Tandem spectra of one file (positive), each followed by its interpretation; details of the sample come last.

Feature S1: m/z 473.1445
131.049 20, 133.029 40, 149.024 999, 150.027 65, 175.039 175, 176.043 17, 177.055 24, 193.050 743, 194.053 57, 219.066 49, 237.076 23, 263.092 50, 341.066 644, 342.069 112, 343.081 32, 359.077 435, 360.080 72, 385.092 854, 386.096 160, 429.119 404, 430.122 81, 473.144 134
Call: Assigned ions: 385.092 C20H17O8+, 149.024 C8H5O3+. [M+H]+ of C24H24O10; a weak lead is O=C1OCCOCCOC(=O)c2cccc(c2)C(=O)OCCOCCOC(=O)c2cccc1c2 or something close to it. Likely class: Carboxylic acids and derivatives. Elutes at 11.9 min.
Possible structures for C24H24O10 [M+H]+ (probability): O=C1OCCOCCOC(=O)c2ccc(cc2)C(=O)OCCOCCOC(=O)c2ccc1cc2 30% | O=C1OCCOCCOC(=O)c2cccc(c2)C(=O)OCCOCCOC(=O)c2cccc1c2 10% | O=C1OCCOCCOC(=O)c2ccccc2C(=O)OCCOCCOC(=O)c2ccccc21 5% | something else 55%

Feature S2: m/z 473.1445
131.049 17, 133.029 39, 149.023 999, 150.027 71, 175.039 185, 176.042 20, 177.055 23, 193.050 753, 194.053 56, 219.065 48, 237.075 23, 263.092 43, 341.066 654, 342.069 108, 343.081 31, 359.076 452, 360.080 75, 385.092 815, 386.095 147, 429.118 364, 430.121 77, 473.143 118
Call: Assigned ions: 429.118 C22H21O9+, 385.092 C20H17O8+, 359.076 C18H15O8+, 341.066 C18H13O7+, 193.050 C10H9O4+, 149.023 C8H5O3+. [M+H]+ of C24H24O10; a weak lead is O=C1OCCOCCOC(=O)c2cccc(c2)C(=O)OCCOCCOC(=O)c2cccc1c2 or something close to it. Likely class: Carboxylic acids and derivatives. Elutes at 11.9 min.
Possible structures for C24H24O10 [M+H]+ (probability): O=C1OCCOCCOC(=O)c2ccc(cc2)C(=O)OCCOCCOC(=O)c2ccc1cc2 30% | O=C1OCCOCCOC(=O)c2cccc(c2)C(=O)OCCOCCOC(=O)c2cccc1c2 10% | O=C1OCCOCCOC(=O)c2ccccc2C(=O)OCCOCCOC(=O)c2ccccc21 5% | something else 55%

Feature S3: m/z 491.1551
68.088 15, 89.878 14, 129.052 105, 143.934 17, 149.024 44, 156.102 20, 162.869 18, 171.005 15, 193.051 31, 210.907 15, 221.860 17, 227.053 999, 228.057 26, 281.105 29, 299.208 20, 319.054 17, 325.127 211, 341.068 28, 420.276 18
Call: Composition C24H27O11+; not identified further. This scan alone may not settle the call. Elutes at 11.9 min.

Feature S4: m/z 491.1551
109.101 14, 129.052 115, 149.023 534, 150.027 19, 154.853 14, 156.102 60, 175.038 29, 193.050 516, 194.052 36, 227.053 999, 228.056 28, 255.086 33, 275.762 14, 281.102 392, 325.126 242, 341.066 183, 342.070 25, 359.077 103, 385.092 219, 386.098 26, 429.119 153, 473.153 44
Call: Composition C24H27O11+; not identified further. Likely class: Carboxylic acids and derivatives. This scan alone may not settle the call. Elutes at 11.9 min.

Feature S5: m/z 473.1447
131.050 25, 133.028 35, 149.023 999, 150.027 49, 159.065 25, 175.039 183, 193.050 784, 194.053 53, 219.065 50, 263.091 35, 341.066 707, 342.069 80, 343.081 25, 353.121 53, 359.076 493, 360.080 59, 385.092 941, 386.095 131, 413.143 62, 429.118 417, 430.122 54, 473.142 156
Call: Fragment formulas: 385.092 C20H17O8+, 193.050 C10H9O4+, 149.023 C8H5O3+. [M+H]+ of C24H24O10; a weak lead is O=C1OCCOCCOC(=O)c2cccc(c2)C(=O)OCCOCCOC(=O)c2cccc1c2 or something close to it. Likely class: Carboxylic acids and derivatives. Elutes at 11.8 min.
Possible structures for C24H24O10 [M+H]+ (probability): O=C1OCCOCCOC(=O)c2ccc(cc2)C(=O)OCCOCCOC(=O)c2ccc1cc2 30% | O=C1OCCOCCOC(=O)c2cccc(c2)C(=O)OCCOCCOC(=O)c2cccc1c2 10% | O=C1OCCOCCOC(=O)c2ccccc2C(=O)OCCOCCOC(=O)c2ccccc21 5% | something else 55%

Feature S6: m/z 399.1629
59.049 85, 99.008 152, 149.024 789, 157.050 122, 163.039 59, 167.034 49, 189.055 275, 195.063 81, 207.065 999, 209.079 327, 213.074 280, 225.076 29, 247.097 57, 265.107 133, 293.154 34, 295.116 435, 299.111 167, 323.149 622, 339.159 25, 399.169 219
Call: C17H28NaO9+; most likely C17H28O9 as [M+Na]+. No structure assigned. Likely class: Carboxylic acids and derivatives. This scan alone may not settle the call. Elutes at 11.9 min.
Possible structures for C17H28O9 [M+Na]+ (probability): COC(=O)CC(C)OC(=O)CC(C)OC(=O)CC(C)OC(=O)CC(C)O (in silico) 16% | something else 84%

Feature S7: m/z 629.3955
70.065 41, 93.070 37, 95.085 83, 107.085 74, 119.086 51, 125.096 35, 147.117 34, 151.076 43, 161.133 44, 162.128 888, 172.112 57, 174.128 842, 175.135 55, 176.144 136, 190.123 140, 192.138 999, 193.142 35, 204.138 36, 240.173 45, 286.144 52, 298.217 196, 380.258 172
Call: By mass alone: 174.128 C12H16N+, 162.128 C11H16N+, 119.086 C9H11+, 107.085 C8H11+, 95.085 C7H11+. Tentative formulas, best first: C39H53N2O5+ (94% of fragment height). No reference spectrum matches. Elutes at 11.8 min.

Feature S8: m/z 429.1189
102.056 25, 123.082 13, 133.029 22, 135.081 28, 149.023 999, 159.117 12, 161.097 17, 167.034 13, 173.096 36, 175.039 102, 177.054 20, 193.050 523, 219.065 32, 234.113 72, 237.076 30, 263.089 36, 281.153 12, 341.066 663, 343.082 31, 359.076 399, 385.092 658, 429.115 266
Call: Fragments: 385.092 C20H17O8+, 341.066 C18H13O7+, 193.050 C10H9O4+, 149.023 C8H5O3+. C22H21O9+; most likely C22H20O9 as [M+H]+. No structure assigned. Likely class: Carboxylic acids and derivatives. Elutes at 11.9 min.
Possible structures for C22H20O9 [M+H]+ (probability): O=C1OCCOCCOC(=O)c2cccc(c2)C(=O)OCCOC(=O)c2cccc1c2 27% | O=C1OCCOCCOC(=O)c2ccc(cc2)C(=O)OCCOC(=O)c2ccc1cc2 27% | something else 46%

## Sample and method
Source given for the study: environmental samples
Acquired on: Q Exactive
Preparation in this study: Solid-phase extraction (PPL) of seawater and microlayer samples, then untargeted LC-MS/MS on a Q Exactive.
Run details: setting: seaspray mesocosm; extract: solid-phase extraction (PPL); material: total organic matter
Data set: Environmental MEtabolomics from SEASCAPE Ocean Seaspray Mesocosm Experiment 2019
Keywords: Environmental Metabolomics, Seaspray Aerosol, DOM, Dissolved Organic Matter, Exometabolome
